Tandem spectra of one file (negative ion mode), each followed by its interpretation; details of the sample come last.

{"spectrum": "F1", "precursor": 417.1406, "peak_list": [[59.0138,78,"C2H3O2-"],[71.0138,100,"C3H3O2-"],[73.0294,10,"C3H5O2-"],[85.0296,17,"C4H5O2-"],[89.0245,94,"C3H5O3-"],[97.0295,11,"C5H5O2-"],[101.0246,21,"C4H5O3-"],[108.0218,83,"C6H4O2-•"],[113.0245,16,"C5H5O3-"],[123.0453,39,"C7H7O2-"],[125.0245,30,"C6H5O3-"],[131.0351,17,"C5H7O4-"],[149.0457,18,"C5H9O5-"],[293.0879,10,"C11H17O9-"]]}
-> [M-H]- of C18H26O11; a weak lead is COc1ccc(OC2OC(COC3OCC(O)(CO)C3O)C(O)C(O)C2O)cc1 or something close to it. (p = 0.52). Energy setting: 27.5.
Possible structures for C18H26O11 [M-H]- (probability): COc1ccc(OC2OC(COC3OCC(O)(CO)C3O)C(O)C(O)C2O)cc1 (8%); Orcinol 1-O-apiofuranosyl-(1->6)-glucopyranoside, Cc1cc(O)cc(OC2OC(COC3OCC(O)(CO)C3O)C(O)C(O)C2O)c1 (7%); not listed (85%)

{"spectrum": "F2", "precursor": 415.3064, "peak_list": [[56.9651,3],[59.0138,100,"C2H3O2-"],[68.9301,2],[72.0844,2],[185.1219,3]]}
-> Likely formula C23H44O6 ([M-H]-, ion C23H43O6-). (p = 0.74). Energy setting: 27.5.

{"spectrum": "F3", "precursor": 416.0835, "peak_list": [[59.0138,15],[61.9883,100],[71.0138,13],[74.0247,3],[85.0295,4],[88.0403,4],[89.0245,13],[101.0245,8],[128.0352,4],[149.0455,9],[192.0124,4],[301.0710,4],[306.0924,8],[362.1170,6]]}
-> By mass alone: 101.0245 C4H5O3-, 89.0245 C3H5O3-, 71.0138 C3H3O2-, 59.0138 C2H3O2-. Energy setting: 27.5.

{"spectrum": "F4", "precursor": 413.2909, "peak_list": [[59.0138,100,"C2H3O2-"],[89.9592,4],[198.8853,4],[239.7923,5]]}
-> Likely formula C23H42O6 ([M-H]-, ion C23H41O6-). (p = 0.89). Energy setting: 27.5.

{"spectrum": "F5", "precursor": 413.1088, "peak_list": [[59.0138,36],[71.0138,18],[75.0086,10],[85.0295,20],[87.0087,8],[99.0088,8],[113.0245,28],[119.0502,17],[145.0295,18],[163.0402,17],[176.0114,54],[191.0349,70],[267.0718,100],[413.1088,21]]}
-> By mass alone: 119.0502 C8H7O-, 113.0245 C5H5O3-, 99.0088 C4H3O3-, 87.0087 C3H3O3-, 85.0295 C4H5O2-, 75.0086 C2H3O3-, 71.0138 C3H3O2-, 59.0138 C2H3O2-. Often a marker: 113.0245 (hexuronic acid or hexose fragment); isomers are possible. Energy setting: 27.5.

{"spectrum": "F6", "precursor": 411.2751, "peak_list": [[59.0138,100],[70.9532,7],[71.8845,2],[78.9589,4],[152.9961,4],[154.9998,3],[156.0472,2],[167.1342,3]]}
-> By mass alone: 59.0138 C2H3O2-. Tentative formulas, best first: C23H39O6-, score 0.76. Energy setting: 27.5.

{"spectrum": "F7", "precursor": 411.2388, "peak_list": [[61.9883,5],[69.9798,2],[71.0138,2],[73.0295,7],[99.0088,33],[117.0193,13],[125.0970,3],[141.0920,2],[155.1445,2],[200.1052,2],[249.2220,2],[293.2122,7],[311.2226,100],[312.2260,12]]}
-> Composition C22H35O7-; not identified further. Energy setting: 27.5.

{"spectrum": "F8", "precursor": 411.1870, "peak_list": [[59.0138,29,"C2H3O2-"],[71.0138,58,"C3H3O2-"],[73.0295,22,"C3H5O2-"],[83.0138,12,"C4H3O2-"],[85.0295,29,"C4H5O2-"],[101.0244,50,"C4H5O3-"],[113.0244,21,"C5H5O3-"],[119.0503,12,"C8H7O-"],[145.0294,33,"C9H5O2-"],[161.0455,30,"C6H9O5-"],[163.0399,12,"C9H7O3-"],[279.1446,100],[351.1085,14],[411.1862,12,"C17H31O11- precursor"]]}
-> Likely formula C17H32O11 ([M-H]-, ion C17H31O11-). Likely class: Fatty Acyls. (p = 0.96). Energy setting: 27.5.

{"spectrum": "F9", "precursor": 411.1270, "peak_list": [[59.0137,4],[61.9882,6],[71.0138,4],[72.0091,25,"C2H2NO2-"],[74.0248,18,"C2H4NO2- glycinate"],[100.0041,16,"C3H2NO3-"],[101.0245,5,"C4H5O3-"],[118.0511,100,"C4H8NO3-"],[119.0542,3],[144.0302,19,"C5H6NO4-"],[160.0264,5],[161.0453,3],[191.0566,2],[279.1433,6]]}
-> [M-H]- of C15H20N6O8, probably N6-Threonylcarbamoyladenosine, CC(O)C(NC(=O)Nc1ncnc2c1ncn2C1OC(CO)C(O)C1O)C(=O)O. (p = 0.84). Energy setting: 27.5.
Possible structures for C15H20N6O8 [M-H]- (probability): N6-Threonylcarbamoyladenosine, CC(O)C(NC(=O)Nc1ncnc2c1ncn2C1OC(CO)C(O)C1O)C(=O)O (84%); not listed (16%)

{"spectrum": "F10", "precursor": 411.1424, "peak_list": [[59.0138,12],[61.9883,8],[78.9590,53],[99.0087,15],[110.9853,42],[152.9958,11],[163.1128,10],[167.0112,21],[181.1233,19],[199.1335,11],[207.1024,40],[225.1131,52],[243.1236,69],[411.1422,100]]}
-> By mass alone: 99.0087 C4H3O3-, 59.0138 C2H3O2-. Energy setting: 27.5.

{"spectrum": "F11", "precursor": 409.2358, "peak_list": [[78.9590,68,"O3P-"],[85.0294,2],[96.9695,5,"H2O4P-"],[129.0193,1],[150.9802,2],[152.9958,100,"C3H6O5P-"],[153.9993,2],[171.0067,3],[255.2333,2],[409.2356,14,"C19H38O7P- precursor"]]}
-> Likely the lipid LPA 16:0 (C19H39O7P, [M-H]-). (p = 0.84). Energy setting: 27.5.

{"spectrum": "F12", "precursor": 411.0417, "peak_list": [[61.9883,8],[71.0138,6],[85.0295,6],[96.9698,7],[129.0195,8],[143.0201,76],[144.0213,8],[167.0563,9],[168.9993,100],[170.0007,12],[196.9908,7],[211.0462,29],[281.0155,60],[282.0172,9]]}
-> By mass alone: 85.0295 C4H5O2-, 71.0138 C3H3O2-. Energy setting: 27.5.

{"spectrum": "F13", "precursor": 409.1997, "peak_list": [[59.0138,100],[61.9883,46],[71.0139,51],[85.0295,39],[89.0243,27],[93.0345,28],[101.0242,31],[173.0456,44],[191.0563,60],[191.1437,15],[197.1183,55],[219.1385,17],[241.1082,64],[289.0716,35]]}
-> By mass alone: 101.0242 C4H5O3-, 93.0345 C6H5O-, 89.0243 C3H5O3-, 85.0295 C4H5O2-, 71.0139 C3H3O2-, 59.0138 C2H3O2-. Often a marker: 93.0345 (phenolate), 89.0243 (lactate); isomers are possible. Energy setting: 27.5.

{"spectrum": "F14", "precursor": 409.1727, "peak_list": [[73.0407,41,"C2H5N2O-"],[112.0517,30,"C4H6N3O-"],[113.0358,19,"C4H5N2O2-"],[117.0670,20,"C4H9N2O2-"],[130.0622,68,"C4H8N3O2-"],[147.0450,15,"C9H7O2-"],[164.0716,41,"C9H10NO2-"],[169.0731,59],[177.1034,13,"C10H13N2O-"],[187.0836,33,"C6H11N4O3-"],[291.1465,14],[335.1359,30],[379.1619,100],[409.1732,78,"C18H25N4O7- precursor"]]}
-> Tentative composition C18H25N4O7-. Likely class: Polypeptides. (p = 0.71). Energy setting: 27.5.

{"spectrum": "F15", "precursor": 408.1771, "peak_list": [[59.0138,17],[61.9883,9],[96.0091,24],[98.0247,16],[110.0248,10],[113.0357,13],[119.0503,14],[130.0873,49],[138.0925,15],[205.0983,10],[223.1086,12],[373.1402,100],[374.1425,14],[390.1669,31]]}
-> Neutral losses: H2O to 390.1669, H2O + NH3 to 373.1402, C8H13NO5 to 205.0983. By mass alone: 138.0925 C8H12NO-, 130.0873 C6H12NO2-, 113.0357 C4H5N2O2-, 110.0248 C5H4NO2-, 98.0247 C4H4NO2-, 96.0091 C4H2NO2-, 59.0138 C2H3O2-. Tentative formulas, best first: C20H27FN3O3S-, score 0.09. Energy setting: 27.5.

{"spectrum": "F16", "precursor": 408.1510, "peak_list": [[59.0138,42,"C2H3O2-"],[61.9883,100],[71.0138,21,"C3H3O2-"],[72.9932,12,"C2HO3-"],[89.0245,14,"C3H5O3-"],[96.0092,17,"C4H2NO2-"],[98.0247,14,"C4H4NO2-"],[101.0244,15,"C4H5O3-"],[116.0505,12,"C8H6N-"],[119.0503,13,"C8H7O-"],[130.0874,22,"C6H12NO2-"],[158.0611,38,"C10H8NO-"],[373.1404,64],[390.1674,21]]}
-> Tentative composition C16H26NO11-. (p = 0.59). Energy setting: 27.5.

{"spectrum": "F17", "precursor": 407.2075, "peak_list": [[59.0139,16,"C2H3O2-"],[61.9883,4],[71.0138,60,"C3H3O2-"],[78.9591,5],[115.0038,100,"C4H3O4-"],[125.0970,4],[199.0969,4],[291.1969,5,"C18H27O3-"],[309.2065,8],[315.1533,4],[319.2260,4],[345.2066,3],[363.2171,13],[407.2066,15,"C22H31O7- precursor"]]}
-> Likely formula C22H32O7 ([M-H]-, ion C22H31O7-). (p = 0.85). Energy setting: 27.5.

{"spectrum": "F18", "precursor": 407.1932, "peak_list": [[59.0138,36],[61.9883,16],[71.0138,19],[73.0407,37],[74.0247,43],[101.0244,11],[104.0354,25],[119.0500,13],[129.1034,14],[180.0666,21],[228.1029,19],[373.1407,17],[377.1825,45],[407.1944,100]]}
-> Neutral losses: CH2O to 377.1825. By mass alone: 129.1034 C6H13N2O-, 104.0354 C3H6NO3-, 101.0244 C4H5O3-, 74.0247 C2H4NO2-, 73.0407 C2H5N2O-, 71.0138 C3H3O2-, 59.0138 C2H3O2-. Often a marker: 74.0247 (glycinate); isomers are possible. Energy setting: 27.5.

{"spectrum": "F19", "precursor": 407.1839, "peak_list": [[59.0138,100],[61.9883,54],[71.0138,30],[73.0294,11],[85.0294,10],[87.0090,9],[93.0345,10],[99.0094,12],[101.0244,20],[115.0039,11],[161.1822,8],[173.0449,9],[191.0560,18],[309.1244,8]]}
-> By mass alone: 115.0039 C4H3O4-, 101.0244 C4H5O3-, 99.0094 C4H3O3-, 93.0345 C6H5O-, 87.0090 C3H3O3-, 85.0294 C4H5O2-, 73.0294 C3H5O2-, 71.0138 C3H3O2-, 59.0138 C2H3O2-. Energy setting: 27.5.

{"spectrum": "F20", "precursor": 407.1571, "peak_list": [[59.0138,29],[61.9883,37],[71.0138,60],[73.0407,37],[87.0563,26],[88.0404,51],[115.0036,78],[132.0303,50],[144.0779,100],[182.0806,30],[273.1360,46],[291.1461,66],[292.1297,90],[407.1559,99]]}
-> By mass alone: 144.0779 C5H10N3O2-, 115.0036 C4H3O4-, 88.0404 C3H6NO2-, 87.0563 C3H7N2O-, 73.0407 C2H5N2O-, 71.0138 C3H3O2-, 59.0138 C2H3O2-. Energy setting: 27.5.

{"spectrum": "F21", "precursor": 406.1653, "peak_list": [[58.0297,11,"C2H4NO-"],[74.0247,28,"C2H4NO2-"],[86.0248,11,"C3H4NO2-"],[99.0565,22,"C4H7N2O-"],[128.0354,68,"C5H6NO3-"],[133.0692,17,"C6H13OS-"],[143.0462,100,"C5H7N2O3-"],[146.0462,10,"C5H8NO4-"],[179.0461,29,"C8H7N2O3-"],[210.0885,21,"C9H12N3O3-"],[254.0784,50,"C10H12N3O5-"],[272.0888,51,"C10H14N3O6-"],[388.1570,9,"C16H26N3O6S-"],[406.1649,58,"C16H28N3O7S- precursor"]]}
-> [M-H]- of C16H29N3O7S; a weak lead is CCCCCC(O)SCC(NC(=O)CCC(N)C(=O)O)C(=O)NCC(=O)O or something close to it. Likely class: Carboxylic acids and derivatives. (p = 0.52). Energy setting: 27.5.

{"spectrum": "F22", "precursor": 405.2127, "peak_list": [[59.0138,100,"C2H3O2-"],[61.9883,10],[69.0346,3],[71.0138,6,"C3H3O2-"],[85.0296,3],[101.0245,5,"C4H5O3-"],[107.0137,4],[120.0123,3],[125.0244,3],[151.0034,6],[242.0585,6],[243.0656,4],[345.1907,5],[405.2092,4]]}
-> Likely formula C19H34O9 ([M-H]-, ion C19H33O9-). (p = 0.72). Energy setting: 27.5.

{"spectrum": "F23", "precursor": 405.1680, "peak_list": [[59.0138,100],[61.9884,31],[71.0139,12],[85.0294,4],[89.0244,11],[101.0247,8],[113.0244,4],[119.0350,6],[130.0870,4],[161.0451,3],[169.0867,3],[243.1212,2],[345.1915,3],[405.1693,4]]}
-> By mass alone: 101.0247 C4H5O3-, 89.0244 C3H5O3-, 71.0139 C3H3O2-, 59.0138 C2H3O2-. Energy setting: 27.5.

{"spectrum": "F24", "precursor": 404.2289, "peak_list": [[61.9883,100],[80.9171,6],[130.0874,36,"C6H12NO2-"],[146.0355,6],[322.2010,28]]}
-> Tentative composition C19H34NO8-. (p = 0.61). Energy setting: 27.5.

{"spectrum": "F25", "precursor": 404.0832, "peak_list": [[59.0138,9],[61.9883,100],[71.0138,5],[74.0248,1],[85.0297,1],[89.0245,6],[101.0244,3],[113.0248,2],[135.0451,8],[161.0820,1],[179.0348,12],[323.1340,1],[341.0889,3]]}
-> By mass alone: 89.0245 C3H5O3-, 71.0138 C3H3O2-, 59.0138 C2H3O2-. Energy setting: 27.5.

{"spectrum": "F26", "precursor": 403.1889, "peak_list": [[61.9883,6],[78.9590,71,"O3P-"],[96.9696,5,"H2O4P-"],[150.9804,1],[152.9959,100,"C3H6O5P-"],[153.9992,2],[171.0065,3],[249.1859,1],[403.1878,9,"C19H32O7P- precursor"]]}
-> Tentatively the lipid LPA 16:3 (C19H33O7P, [M-H]-). (p = 0.58). Energy setting: 27.5.

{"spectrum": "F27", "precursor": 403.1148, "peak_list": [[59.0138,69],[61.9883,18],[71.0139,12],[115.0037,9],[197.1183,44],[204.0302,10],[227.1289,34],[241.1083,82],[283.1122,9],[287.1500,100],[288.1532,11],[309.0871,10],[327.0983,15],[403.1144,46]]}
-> By mass alone: 115.0037 C4H3O4-, 71.0139 C3H3O2-, 59.0138 C2H3O2-. Energy setting: 27.5.

{"spectrum": "F28", "precursor": 402.0675, "peak_list": [[59.0138,7,"C2H3O2-"],[61.9883,100],[71.0138,4,"C3H3O2-"],[72.0090,1],[74.0247,2],[128.0351,2],[133.0291,4,"C8H5O2-"],[177.0193,77,"C9H5O4-"],[178.0222,5],[223.1338,1],[243.1001,1],[339.0708,10],[397.4152,1]]}
-> Tentative composition C15H16NO12-. (p = 0.57). Energy setting: 27.5.

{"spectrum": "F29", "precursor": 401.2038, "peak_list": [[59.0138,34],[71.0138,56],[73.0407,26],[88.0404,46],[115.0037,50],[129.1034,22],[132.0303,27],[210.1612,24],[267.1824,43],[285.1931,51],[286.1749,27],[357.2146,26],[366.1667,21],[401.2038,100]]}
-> Neutral losses: H2O + NH3 to 366.1667, CO2 to 357.2146. By mass alone: 129.1034 C6H13N2O-, 115.0037 C4H3O4-, 88.0404 C3H6NO2-, 73.0407 C2H5N2O-, 71.0138 C3H3O2-, 59.0138 C2H3O2-. Tentative formulas, best first: C17H29N4O7-, score 0.43. Energy setting: 27.5.

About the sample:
Study organism: Lycium chinense
MS platform: Q Exactive
Project: Reference metabolome of Lycium chinense, several tissues, redundant spectra removed
